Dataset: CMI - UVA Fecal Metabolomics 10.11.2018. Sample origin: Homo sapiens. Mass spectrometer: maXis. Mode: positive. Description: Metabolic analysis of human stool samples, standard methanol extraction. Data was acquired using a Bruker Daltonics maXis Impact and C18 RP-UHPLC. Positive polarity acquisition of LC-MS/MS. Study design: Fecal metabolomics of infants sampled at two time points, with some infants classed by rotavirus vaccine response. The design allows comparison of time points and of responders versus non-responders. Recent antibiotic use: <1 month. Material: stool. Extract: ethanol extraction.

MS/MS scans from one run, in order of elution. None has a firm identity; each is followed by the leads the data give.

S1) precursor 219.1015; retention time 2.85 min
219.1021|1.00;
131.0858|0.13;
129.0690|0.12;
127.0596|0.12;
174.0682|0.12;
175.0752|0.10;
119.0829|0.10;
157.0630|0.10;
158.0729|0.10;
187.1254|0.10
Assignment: Composition C13H15O3+; not identified further.

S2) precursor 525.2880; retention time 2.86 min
525.2893|1.00 (C22H46NaO12+ precursor);
219.0999|0.38 (C13H15O3+);
181.0488|0.12 (C9H9O4+);
189.0927|0.10;
123.0456|0.06;
311.1273|0.05;
151.0386|0.05 (C8H7O3+);
287.1355|0.05;
301.0793|0.05;
337.0980|0.05
Assignment: [M+Na]+ of C22H46O12, probably undecaethylene glycol, OCCOCCOCCOCCOCCOCCOCCOCCOCCOCCOCCO. Another ion of the same compound would help confirm this. Confidence 0.75.

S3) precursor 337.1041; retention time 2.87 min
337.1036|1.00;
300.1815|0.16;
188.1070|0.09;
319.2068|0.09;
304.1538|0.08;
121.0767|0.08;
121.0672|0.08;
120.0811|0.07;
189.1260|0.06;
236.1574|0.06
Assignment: No confident formula. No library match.
